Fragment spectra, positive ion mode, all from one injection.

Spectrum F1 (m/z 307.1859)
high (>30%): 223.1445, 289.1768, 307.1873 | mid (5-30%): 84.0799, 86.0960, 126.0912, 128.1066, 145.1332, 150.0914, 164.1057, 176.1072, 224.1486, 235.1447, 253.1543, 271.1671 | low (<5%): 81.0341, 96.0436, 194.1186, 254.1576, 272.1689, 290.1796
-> C13H27N2O6+; most likely C13H26N2O6 as [M+H]+. No structure assigned. Observed at 0.5 min.

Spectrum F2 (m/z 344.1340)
high (>30%): 163.0747 [C10H11O2+], 308.1140, 326.1230 [C15H20NO7+ (H2O lost)] | mid (5-30%): 85.0293, 86.0957 [C5H12N+], 105.0321, 107.0460, 110.0615, 119.0495 [C8H7O+], 121.0655, 123.0434 [C7H7O2+], 132.1039, 136.0750 [C8H10NO+], 146.0590 [C9H8NO+], 147.0436 [C9H7O2+], 148.0751 [C9H10NO+], 160.0738, 164.0798, 165.0575, 182.0815 [C9H12NO3+], 220.1074, 280.1169 [C14H18NO5+ (CH2O2 + H2O lost)], 309.1184, 327.1295 [C15H21NO7+•] | low (<5%): 81.0322, 87.0299, 100.0384, 106.0369, 137.0794, 166.0537, 178.0834, 179.0898, 181.1287, 194.0792, 214.0867, 280.0544
-> Tentatively N-Fructosyl tyrosine, O=C(O)C(Cc1ccc(O)cc1)NCC1(O)OC(CO)C(O)C1O or a related isomer (C15H21NO8, [M+H]+). Class: Carboxylic acids and derivatives. (p = 0.68). Observed at 0.6 min.
Chance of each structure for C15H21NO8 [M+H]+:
- 0.17 N-(1-deoxy-fructopyranos-1-yl)-tyrosine betaine, O=C(O)C(Cc1ccc(O)cc1)NCC1(O)OCC(O)C(O)C1O
- 0.09 N-Fructosyl tyrosine, O=C(O)C(Cc1ccc(O)cc1)NCC1(O)OC(CO)C(O)C1O
- 0.74 other

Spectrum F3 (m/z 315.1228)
high (>30%): 105.0325 [C7H5O+], 149.0593 [C9H9O2+] | mid (5-30%): 77.0379 [C6H5+], 150.0641, 159.1498, 278.0980, 296.1129 | low (<5%): 142.1210, 143.0343
-> [M+H]+ of C18H18O5; best candidate, uncertain: Diethylene glycol dibenzoate, O=C(OCCOCCOC(=O)c1ccccc1)c1ccccc1. A better scan would help confirm this. (p = 0.56). Observed at 0.6 min.
Chance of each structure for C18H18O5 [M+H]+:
- 0.56 Diethylene glycol dibenzoate, O=C(OCCOCCOC(=O)c1ccccc1)c1ccccc1
- 0.06 2,2'-[Oxybis(2,1-ethanediyloxy)]dibenzaldehyde, O=Cc1ccccc1OCCOCCOc1ccccc1C=O
- 0.38 other

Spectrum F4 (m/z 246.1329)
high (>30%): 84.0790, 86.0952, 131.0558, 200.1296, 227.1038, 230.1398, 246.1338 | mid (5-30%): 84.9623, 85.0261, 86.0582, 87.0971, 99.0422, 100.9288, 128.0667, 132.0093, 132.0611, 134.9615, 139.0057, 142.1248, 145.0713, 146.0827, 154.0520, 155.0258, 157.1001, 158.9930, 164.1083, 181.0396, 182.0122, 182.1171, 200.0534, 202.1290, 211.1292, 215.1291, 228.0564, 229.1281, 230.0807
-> The ion is C11H20NO5+. A better scan would help confirm this. Observed at 0.7 min.

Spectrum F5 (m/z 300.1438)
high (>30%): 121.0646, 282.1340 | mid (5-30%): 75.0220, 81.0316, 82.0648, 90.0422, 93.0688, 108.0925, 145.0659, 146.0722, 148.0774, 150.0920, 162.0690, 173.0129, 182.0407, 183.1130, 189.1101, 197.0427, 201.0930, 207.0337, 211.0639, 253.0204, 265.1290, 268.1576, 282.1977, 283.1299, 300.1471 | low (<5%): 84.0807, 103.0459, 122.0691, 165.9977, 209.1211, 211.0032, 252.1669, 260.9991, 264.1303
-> Best ion formula, uncertain: C14H22NO6+. Observed at 0.7 min.

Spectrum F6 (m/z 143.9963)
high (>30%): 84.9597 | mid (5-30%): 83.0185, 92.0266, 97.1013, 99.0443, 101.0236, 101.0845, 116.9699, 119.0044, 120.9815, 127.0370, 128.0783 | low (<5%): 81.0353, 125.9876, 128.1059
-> Likely calcium adduct ion: CaC3H6NO3+. A better scan would help confirm this. (p = 0.67). Observed at 0.7 min.

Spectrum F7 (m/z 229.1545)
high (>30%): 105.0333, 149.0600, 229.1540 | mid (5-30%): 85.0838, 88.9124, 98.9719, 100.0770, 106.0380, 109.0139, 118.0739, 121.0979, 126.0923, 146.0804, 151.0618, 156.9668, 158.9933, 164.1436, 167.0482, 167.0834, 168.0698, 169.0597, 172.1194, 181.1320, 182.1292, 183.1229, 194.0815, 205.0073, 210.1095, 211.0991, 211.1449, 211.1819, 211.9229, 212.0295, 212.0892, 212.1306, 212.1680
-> Best ion formula, uncertain: C11H21N2O3+. Another ion of the same compound would help confirm this. Observed at 0.7 min.

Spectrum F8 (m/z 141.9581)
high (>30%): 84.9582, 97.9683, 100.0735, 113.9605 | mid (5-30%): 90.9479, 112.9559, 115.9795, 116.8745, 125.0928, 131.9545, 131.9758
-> Likely inorganic or metal-containing ion. (p = 0.80). Observed at 0.7 min.

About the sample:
Source: Homo sapiens
MS platform: maXis
Treatment: antibiotic use within <6 months
Extract: 90% EtOH
Clinical group: vaginal birth
Material: stool
Data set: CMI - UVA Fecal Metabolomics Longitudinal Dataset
